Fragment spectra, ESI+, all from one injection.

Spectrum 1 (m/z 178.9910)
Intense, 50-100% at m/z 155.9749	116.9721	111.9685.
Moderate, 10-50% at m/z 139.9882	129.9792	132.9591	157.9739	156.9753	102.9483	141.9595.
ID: Reads as inorganic or metal-containing ion. Eluted at 470 s.

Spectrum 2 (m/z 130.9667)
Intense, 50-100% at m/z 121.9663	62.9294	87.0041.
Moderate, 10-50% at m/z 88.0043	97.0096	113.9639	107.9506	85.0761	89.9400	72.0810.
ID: Likely copper adduct ion: CuC3H4N2+. This scan alone may not settle the call. Eluted at 443 s.

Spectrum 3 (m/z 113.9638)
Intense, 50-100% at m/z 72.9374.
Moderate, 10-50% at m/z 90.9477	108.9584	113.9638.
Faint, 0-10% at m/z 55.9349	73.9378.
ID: Likely iron adduct ion: FeC2H4NO+. Eluted at 540 s.

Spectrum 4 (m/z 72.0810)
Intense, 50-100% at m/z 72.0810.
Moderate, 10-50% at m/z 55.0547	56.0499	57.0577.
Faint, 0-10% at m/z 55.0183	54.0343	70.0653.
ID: Likely formula C4H9N ([M+H]+, ion C4H10N+). Eluted at 413 s.
Fragment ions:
  55.0547 C4H7+ (NH3 lost)
  56.0499 C3H6N+ (CH4 lost)
  72.0810 precursor
Possible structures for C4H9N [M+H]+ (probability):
  Pyrrolidine, C1CCNC1, p=26%
  3-Buten-1-amine, C=CCCN, p=8%
  cyclopropyl(methanidyl)azanium, [CH2-][NH2+]C1CC1, p=3%
  other, p=63%

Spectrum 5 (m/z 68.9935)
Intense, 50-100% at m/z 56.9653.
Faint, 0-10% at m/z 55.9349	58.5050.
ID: Reads as inorganic or metal-containing ion. This scan alone may not settle the call. Eluted at 479 s.

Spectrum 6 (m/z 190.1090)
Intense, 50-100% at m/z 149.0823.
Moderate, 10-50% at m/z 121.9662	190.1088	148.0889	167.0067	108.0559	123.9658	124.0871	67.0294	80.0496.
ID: Ion formula probably C9H12N5+. Eluted at 374 s.
Fragment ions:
  67.0294 C3H3N2+
  80.0496 C5H6N+
  108.0559 C5H6N3+ (C4H6N2 lost)
  124.0871 C6H10N3+ (C3H2N2 lost)
  149.0823 C7H9N4+ (C2H3N lost)
  190.1088 precursor

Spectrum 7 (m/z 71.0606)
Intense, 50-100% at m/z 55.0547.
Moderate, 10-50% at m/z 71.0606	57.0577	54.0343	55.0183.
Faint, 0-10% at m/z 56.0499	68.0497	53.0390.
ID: Likely formula C3H6N2 ([M+H]+, ion C3H7N2+). Eluted at 402 s.

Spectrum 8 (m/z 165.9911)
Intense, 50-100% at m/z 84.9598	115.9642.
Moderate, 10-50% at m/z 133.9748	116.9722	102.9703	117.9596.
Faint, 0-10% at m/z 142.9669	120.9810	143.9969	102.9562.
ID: Reads as inorganic or metal-containing ion. Eluted at 467 s.

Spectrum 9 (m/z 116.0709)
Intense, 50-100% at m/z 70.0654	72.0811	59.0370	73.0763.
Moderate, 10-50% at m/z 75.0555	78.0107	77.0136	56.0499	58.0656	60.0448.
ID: Tentatively Proline, O=C(O)C1CCCN1 (C5H9NO2, [M+H]+). Eluted at 456 s.
Fragment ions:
  56.0499 C3H6N+ (C2H4O2 lost)
  58.0656 C3H8N+ (C2H2O2 lost)
  60.0448 C2H6NO+ (C3H4O lost)
  70.0654 C4H8N+ (CH2O2 lost)
  72.0811 C4H10N+ (CO2 lost)
Possible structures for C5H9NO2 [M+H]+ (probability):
  Proline, O=C(O)C1CCCN1, p=70%
  2-(prop-1-enylamino)acetic acid, CC=CNCC(=O)O, p=5%
  other, p=25%

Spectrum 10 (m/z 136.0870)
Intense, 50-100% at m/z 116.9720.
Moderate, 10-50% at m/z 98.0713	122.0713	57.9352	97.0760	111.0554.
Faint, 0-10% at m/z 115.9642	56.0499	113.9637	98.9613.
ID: The ion is C7H10N3+. This scan alone may not settle the call. Some main peaks are unassigned, so the spectrum may be mixed. Eluted at 347 s.

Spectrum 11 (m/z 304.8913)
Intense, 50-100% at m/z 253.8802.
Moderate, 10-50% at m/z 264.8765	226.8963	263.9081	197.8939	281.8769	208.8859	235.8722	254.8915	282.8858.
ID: Reads as inorganic or metal-containing ion. Eluted at 527 s.

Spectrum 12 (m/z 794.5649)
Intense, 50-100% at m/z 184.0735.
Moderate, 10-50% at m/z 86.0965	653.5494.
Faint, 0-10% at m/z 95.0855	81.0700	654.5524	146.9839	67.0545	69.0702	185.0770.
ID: Fragments with one fitting formula: 95.0855 C7H11+, 86.0965 C5H12N+, 81.0700 C6H9+, 67.0545 C5H7+. Eluted at 342 s.

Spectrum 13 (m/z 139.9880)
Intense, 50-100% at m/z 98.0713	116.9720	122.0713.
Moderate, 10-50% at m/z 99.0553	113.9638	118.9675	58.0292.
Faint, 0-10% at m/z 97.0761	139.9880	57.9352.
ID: Not annotated. Eluted at 370 s.

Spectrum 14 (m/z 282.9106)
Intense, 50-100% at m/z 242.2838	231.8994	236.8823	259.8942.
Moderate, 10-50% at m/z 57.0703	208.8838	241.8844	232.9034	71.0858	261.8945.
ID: Reads as inorganic or metal-containing ion. This scan alone may not settle the call. Eluted at 353 s.

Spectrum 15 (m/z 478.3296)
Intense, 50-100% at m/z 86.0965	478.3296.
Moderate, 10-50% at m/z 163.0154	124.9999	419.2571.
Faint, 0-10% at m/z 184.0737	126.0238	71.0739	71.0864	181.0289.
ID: Likely the lipid LPC 16:0 (C24H50NO7P, [M+H-H2O]+). Eluted at 326 s.
Fragment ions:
  71.0864 C5H11+
  86.0965 C5H12N+
  124.9999 C2H6O4P+
  163.0154 C5H8O4P+
  184.0737 C5H15NO4P+
  419.2571 C21H40O6P+ (C3H9N lost)
  478.3296 precursor

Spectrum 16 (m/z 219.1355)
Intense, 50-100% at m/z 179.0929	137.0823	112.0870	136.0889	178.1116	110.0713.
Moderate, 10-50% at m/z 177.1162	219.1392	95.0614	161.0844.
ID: The ion is C10H15N6+. Eluted at 460 s.
Fragment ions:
  95.0614 C5H7N2+
  110.0713 C5H8N3+
  112.0870 C5H10N3+
  137.0823 C6H9N4+ (C4H6N2 lost)

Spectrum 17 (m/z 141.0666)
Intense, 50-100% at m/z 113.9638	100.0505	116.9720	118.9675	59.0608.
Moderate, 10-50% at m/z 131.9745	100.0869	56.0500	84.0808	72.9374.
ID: Fragments with one fitting formula: 59.0608 C2H7N2+, 56.0500 C3H6N+. Eluted at 448 s.

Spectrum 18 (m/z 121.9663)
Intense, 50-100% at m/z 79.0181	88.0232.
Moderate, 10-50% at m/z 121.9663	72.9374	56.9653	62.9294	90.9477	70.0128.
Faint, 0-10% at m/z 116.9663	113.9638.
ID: No annotation. Eluted at 481 s.

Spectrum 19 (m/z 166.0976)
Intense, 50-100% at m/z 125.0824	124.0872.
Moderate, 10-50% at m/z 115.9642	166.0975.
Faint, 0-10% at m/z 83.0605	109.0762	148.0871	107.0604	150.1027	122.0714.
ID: Ion formula probably C8H12N3O+. The call may need more than this one scan. Eluted at 465 s.

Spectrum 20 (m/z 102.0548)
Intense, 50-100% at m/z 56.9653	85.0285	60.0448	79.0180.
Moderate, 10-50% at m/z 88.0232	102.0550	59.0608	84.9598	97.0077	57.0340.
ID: The ion is C4H8NO2+. Some main peaks are unassigned, so the spectrum may be mixed. Eluted at 501 s.

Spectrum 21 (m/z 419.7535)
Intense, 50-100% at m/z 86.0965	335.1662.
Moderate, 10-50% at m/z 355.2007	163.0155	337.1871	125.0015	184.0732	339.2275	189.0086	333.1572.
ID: Fragments with one fitting formula: 86.0965 C5H12N+. Eluted at 329 s.

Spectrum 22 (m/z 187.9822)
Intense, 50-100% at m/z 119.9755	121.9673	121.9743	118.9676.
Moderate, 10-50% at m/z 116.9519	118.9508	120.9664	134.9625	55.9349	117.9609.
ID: Reads as inorganic or metal-containing ion. Eluted at 471 s.

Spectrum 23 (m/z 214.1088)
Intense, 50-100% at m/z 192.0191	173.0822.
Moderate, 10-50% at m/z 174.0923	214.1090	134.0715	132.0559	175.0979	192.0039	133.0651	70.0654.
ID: The ion is C11H12N5+. This scan alone may not settle the call. Eluted at 404 s.
Fragment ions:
  70.0654 C4H8N+
  132.0559 C7H6N3+ (C4H6N2 lost)
  134.0715 C7H8N3+ (C4H4N2 lost)
  173.0822 C9H9N4+ (C2H3N lost)
  214.1090 precursor

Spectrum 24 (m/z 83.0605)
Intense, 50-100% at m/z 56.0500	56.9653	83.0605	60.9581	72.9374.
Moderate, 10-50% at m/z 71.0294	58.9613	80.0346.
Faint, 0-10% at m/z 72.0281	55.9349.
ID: The ion is C4H7N2+. This scan alone may not settle the call. Some main peaks are unassigned, so the spectrum may be mixed. Eluted at 474 s.

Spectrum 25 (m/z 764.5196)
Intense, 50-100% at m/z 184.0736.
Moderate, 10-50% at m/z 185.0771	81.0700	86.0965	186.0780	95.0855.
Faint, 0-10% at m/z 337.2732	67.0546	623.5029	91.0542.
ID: Ion formula probably C43H75NO8P+. Eluted at 342 s.
Fragment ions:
  67.0546 C5H7+
  81.0700 C6H9+
  86.0965 C5H12N+
  91.0542 C7H7+
  95.0855 C7H11+
  184.0736 C5H15NO4P+
  337.2732 C21H37O3+
  623.5029 C41H67O4+

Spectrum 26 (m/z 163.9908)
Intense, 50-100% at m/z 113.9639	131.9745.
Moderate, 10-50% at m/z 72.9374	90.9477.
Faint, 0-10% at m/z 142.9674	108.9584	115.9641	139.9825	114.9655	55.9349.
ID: Reads as inorganic or metal-containing ion. Eluted at 474 s.

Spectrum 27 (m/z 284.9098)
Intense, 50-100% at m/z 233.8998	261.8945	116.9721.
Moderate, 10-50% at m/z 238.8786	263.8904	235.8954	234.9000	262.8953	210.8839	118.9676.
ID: Reads as inorganic or metal-containing ion. Eluted at 468 s.

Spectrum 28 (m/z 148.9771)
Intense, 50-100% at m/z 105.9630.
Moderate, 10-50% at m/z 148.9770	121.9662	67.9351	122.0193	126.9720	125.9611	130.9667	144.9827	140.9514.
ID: Reads as inorganic or metal-containing ion. Eluted at 524 s.

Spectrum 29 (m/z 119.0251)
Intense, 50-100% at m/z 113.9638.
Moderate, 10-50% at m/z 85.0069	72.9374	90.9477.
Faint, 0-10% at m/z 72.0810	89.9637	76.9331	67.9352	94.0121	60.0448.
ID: No confident match or formula. Eluted at 477 s.

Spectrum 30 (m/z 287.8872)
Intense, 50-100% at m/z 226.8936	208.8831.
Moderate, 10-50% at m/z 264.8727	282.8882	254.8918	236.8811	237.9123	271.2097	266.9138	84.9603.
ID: Reads as inorganic or metal-containing ion. Eluted at 519 s.

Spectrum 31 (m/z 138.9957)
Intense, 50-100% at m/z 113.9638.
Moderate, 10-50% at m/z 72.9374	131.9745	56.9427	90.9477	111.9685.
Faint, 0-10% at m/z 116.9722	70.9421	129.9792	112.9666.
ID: Reads as inorganic or metal-containing ion. Eluted at 479 s.

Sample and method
Mass spectrometer: Q-Exactive
Run type: blank
Method: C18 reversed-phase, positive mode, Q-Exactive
Data set: Mouse Blood Metabolites
Tags: Mouse, Blood
